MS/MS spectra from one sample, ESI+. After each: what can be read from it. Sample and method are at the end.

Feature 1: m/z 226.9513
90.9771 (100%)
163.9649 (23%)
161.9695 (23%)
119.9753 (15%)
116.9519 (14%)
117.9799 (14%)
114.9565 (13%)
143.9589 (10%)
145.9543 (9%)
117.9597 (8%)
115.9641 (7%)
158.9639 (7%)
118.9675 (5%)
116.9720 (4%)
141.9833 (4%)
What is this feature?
Likely inorganic or metal-containing ion. It comes off at 7.2 min.

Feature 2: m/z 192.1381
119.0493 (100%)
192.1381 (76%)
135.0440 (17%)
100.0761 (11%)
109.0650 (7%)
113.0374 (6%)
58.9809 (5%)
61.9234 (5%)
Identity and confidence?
Likely DEET, CCN(CC)C(=O)c1cccc(C)c1 (C12H17NO, [M+H]+). Class: Benzene and substituted derivatives. It comes off at 7.3 min.
Peak formulas, by exact mass: 100.0761: C5H10NO+ (piece *C(=O)N(CC)CC) | 109.0650: C7H9O+ loss of C5H9N | 119.0493: C8H7O+ (piece *C(=O)c1cccc(C)c1) | 192.1381: C12H18NO+ precursor
Ranked candidates for C12H17NO [M+H]+: DEET, CCN(CC)C(=O)c1cccc(C)c1, p=89% | N,N-diethyl-4-methylbenzamide, CCN(CC)C(=O)c1ccc(C)cc1, p=3% | none of these, p=8%

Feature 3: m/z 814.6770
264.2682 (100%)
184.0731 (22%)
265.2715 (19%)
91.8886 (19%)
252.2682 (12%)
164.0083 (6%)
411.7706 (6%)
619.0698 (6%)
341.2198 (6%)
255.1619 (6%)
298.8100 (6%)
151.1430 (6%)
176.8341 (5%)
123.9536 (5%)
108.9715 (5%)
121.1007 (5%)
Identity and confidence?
Probably HexCer 41:1;O3, C47H91NO9, as [M+H]+. It comes off at 7.4 min.
Peak formulas, by exact mass: 121.1007: C9H13+ | 184.0731: C9H12O4+• | 252.2682: C17H34N+ | 264.2682: C18H34N+

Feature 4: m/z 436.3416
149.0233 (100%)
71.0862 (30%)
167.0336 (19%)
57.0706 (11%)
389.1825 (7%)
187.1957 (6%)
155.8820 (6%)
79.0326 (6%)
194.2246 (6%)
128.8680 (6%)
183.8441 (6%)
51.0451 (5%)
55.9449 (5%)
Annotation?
Likely formula C26H42O4 ([M+NH4]+, ion C26H46NO4+). Class: Benzene and substituted derivatives. It comes off at 7.5 min.
Peak formulas, by exact mass: 57.0706: C4H9+ | 71.0862: C5H11+ | 149.0233: C8H5O3+ | 167.0336: C8H7O4+
Ranked candidates for C26H42O4 [M+NH4]+: Dinonyl phthalate, CCCCCCCCCOC(=O)c1ccccc1C(=O)OCCCCCCCCC, p=11% | Octyl decyl phthalate, CCCCCCCCCCOC(=O)c1ccccc1C(=O)OCCCCCCCC, p=5% | 1-O-heptyl 2-O-undecyl benzene-1,2-dicarboxylate, CCCCCCCCCCCOC(=O)c1ccccc1C(=O)OCCCCCCC, p=4% | bis(2-ethylheptyl) benzene-1,2-dicarboxylate, CCCCCC(CC)COC(=O)c1ccccc1C(=O)OCC(CC)CCCCC, p=3% | none of these, p=77%

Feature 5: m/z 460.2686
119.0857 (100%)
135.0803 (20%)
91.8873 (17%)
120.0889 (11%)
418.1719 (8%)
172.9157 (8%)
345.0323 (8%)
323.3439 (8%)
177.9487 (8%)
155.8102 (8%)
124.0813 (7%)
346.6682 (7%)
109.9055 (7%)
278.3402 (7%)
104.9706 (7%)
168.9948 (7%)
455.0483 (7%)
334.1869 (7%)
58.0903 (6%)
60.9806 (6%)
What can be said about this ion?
Best ion formula, uncertain: C26H38NO6+. A better scan would help confirm this. It comes off at 7.5 min.
Peak formulas, by exact mass: 119.0857: C9H11+ | 135.0803: C9H11O+

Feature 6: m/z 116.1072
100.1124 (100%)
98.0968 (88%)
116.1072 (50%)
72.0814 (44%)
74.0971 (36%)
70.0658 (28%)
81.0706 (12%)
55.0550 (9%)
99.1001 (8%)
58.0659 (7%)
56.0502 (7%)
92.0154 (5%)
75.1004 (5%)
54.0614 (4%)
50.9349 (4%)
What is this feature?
The ion is C6H14NO+. Class: Organooxygen compounds. It comes off at 7.6 min.
Peak formulas, by exact mass: 55.0550: C4H7+ loss of C2H7NO | 56.0502: C3H6N+ loss of C3H8O | 58.0659: C3H8N+ loss of C3H6O | 70.0658: C4H8N+ loss of C2H6O | 72.0814: C4H10N+ loss of C2H4O | 74.0971: C4H12N+ loss of C2H2O | 81.0706: C6H9+ loss of H2O + NH3 | 98.0968: C6H12N+ loss of H2O | 116.1072: C6H14NO+ precursor

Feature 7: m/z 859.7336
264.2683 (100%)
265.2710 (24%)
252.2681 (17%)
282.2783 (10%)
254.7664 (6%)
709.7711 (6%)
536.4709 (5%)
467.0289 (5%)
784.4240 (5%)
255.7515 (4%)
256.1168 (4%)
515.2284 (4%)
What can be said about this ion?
A weak lead: HexCer 43:1;O3, C49H95NO9, [M+NH4]+. It comes off at 7.6 min.
Peak formulas, by exact mass: 252.2681: C17H34N+ | 264.2683: C18H34N+

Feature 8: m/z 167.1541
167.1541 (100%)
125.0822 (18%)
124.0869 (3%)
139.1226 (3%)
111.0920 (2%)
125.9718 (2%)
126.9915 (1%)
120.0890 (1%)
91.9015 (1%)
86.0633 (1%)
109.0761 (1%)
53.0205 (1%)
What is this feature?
Best ion formula, uncertain: C10H19N2+. A better scan would help confirm this. It comes off at 7.6 min.

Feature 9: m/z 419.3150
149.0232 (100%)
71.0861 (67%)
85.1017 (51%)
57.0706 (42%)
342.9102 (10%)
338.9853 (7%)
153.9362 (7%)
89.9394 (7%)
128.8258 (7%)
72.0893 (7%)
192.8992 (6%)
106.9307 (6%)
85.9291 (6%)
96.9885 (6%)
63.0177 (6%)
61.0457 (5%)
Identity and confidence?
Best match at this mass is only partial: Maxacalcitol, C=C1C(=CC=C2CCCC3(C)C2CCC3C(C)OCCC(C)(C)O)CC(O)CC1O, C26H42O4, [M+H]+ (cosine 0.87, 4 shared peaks). Tentative formulas, best first: C26H43O4+ (score 0.81, explains 41%). The first would be C26H42O4 as [M+H]+. If C26H43O4+: fragment formulas: 149.0232 C8H5O3+, 85.1017 C6H13+, 71.0861 C5H11+, 57.0706 C4H9+. It comes off at 7.7 min.

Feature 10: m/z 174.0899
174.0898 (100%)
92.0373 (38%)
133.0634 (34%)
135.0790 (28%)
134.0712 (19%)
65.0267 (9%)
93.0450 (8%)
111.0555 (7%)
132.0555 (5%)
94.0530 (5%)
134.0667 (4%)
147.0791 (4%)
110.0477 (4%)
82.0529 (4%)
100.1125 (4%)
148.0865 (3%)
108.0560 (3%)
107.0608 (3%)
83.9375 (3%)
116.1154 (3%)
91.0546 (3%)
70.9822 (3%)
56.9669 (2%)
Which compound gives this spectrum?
Mass differences fit HCN to 147.0791. Small ions: 134.0712 C7H8N3+, 132.0555 C7H6N3+, 108.0560 C5H6N3+, 107.0608 C6H7N2+, 91.0546 C7H7+. It comes off at 7.7 min.

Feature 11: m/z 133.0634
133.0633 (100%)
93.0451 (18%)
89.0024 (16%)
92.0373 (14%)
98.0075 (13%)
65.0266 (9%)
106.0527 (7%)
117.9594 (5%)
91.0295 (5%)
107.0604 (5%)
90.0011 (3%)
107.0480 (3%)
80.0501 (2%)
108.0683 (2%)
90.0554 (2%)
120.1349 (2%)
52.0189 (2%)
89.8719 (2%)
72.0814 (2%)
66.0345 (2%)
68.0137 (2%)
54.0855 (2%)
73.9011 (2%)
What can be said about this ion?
Mass differences fit HCN to 106.0527. Small ions: 93.0451 C5H5N2+, 91.0295 C5H3N2+. It comes off at 7.7 min.

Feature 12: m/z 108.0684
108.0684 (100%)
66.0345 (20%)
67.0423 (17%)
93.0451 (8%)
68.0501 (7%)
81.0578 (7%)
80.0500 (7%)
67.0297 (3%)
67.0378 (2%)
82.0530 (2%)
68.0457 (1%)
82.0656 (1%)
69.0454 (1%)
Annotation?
Mass differences fit HCN to 81.0578. Small ions: 93.0451 C5H5N2+, 80.0500 C5H6N+. It comes off at 7.7 min.

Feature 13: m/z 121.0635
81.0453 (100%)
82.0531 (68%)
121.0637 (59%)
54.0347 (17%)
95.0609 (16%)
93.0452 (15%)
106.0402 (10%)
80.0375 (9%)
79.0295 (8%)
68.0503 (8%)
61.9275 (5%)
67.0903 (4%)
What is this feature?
Small ions: 106.0402 C5H4N3+, 93.0452 C5H5N2+, 81.0453 C4H5N2+, 79.0295 C4H3N2+. It comes off at 7.7 min.

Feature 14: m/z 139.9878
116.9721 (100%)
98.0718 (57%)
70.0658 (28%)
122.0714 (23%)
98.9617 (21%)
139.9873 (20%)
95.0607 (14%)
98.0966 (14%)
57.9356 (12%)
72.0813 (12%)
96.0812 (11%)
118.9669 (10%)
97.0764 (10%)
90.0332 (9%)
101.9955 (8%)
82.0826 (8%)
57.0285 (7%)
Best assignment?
Likely inorganic or metal-containing ion. A better scan would help confirm this. It comes off at 7.9 min.

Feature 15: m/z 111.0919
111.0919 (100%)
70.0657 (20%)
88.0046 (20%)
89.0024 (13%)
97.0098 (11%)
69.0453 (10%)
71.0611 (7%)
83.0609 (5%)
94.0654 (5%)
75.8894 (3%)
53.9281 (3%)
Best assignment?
The ion is C6H11N2+. It comes off at 8.1 min.

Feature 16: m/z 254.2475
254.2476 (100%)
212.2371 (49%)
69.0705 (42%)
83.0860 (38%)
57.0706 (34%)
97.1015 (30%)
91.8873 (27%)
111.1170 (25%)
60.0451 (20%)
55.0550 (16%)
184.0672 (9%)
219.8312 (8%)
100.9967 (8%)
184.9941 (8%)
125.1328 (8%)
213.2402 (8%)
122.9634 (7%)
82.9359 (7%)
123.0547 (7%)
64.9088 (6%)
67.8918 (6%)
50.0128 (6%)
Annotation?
Likely formula C16H31NO ([M+H]+, ion C16H32NO+). It comes off at 8.2 min.
Peak formulas, by exact mass: 55.0550: C4H7+ loss of C12H25NO | 57.0706: C4H9+ loss of C12H23NO | 60.0451: C2H6NO+ loss of C14H26 | 69.0705: C5H9+ loss of C11H23NO | 83.0860: C6H11+ loss of C10H21NO | 97.1015: C7H13+ loss of C9H19NO | 111.1170: C8H15+ loss of C8H17NO | 125.1328: C9H17+ loss of C7H15NO | 212.2371: C14H30N+ loss of C2H2O | 254.2476: C16H32NO+ precursor

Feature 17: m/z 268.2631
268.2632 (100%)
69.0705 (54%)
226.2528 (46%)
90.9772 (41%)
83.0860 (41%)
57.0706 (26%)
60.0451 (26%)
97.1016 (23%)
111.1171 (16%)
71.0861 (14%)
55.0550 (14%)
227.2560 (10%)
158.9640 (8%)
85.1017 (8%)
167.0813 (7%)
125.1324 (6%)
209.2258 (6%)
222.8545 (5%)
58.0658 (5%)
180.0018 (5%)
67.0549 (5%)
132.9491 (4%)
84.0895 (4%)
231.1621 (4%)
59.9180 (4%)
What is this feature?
Best ion formula, uncertain: C17H34NO+. It comes off at 8.2 min.
Peak formulas, by exact mass: 55.0550: C4H7+ | 57.0706: C4H9+ | 58.0658: C3H8N+ | 60.0451: C2H6NO+ | 67.0549: C5H7+ | 69.0705: C5H9+ loss of C12H25NO | 71.0861: C5H11+ loss of C12H23NO | 83.0860: C6H11+ loss of C11H23NO | 85.1017: C6H13+ loss of C11H21NO | 97.1016: C7H13+ loss of C10H21NO | 111.1171: C8H15+ loss of C9H19NO | 125.1324: C9H17+ loss of C8H17NO | 209.2258: C15H29+ loss of C2H5NO | 226.2528: C15H32N+ loss of C2H2O | 268.2632: C17H34NO+ precursor

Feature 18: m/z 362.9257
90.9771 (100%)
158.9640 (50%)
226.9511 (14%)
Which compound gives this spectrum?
Probably not a sample metabolite as such: salt cluster ion, C5H5O10Na6+. It comes off at 8.2 min.

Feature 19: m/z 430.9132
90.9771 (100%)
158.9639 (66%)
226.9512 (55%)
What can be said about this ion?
Probably not a sample metabolite as such: salt cluster ion, C6H6O12Na7+. It comes off at 8.2 min.

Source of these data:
Organism: Homo sapiens
Acquired on: Q Exactive
Study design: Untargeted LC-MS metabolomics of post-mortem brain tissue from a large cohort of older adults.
Sample: material: brain tissue
Dataset: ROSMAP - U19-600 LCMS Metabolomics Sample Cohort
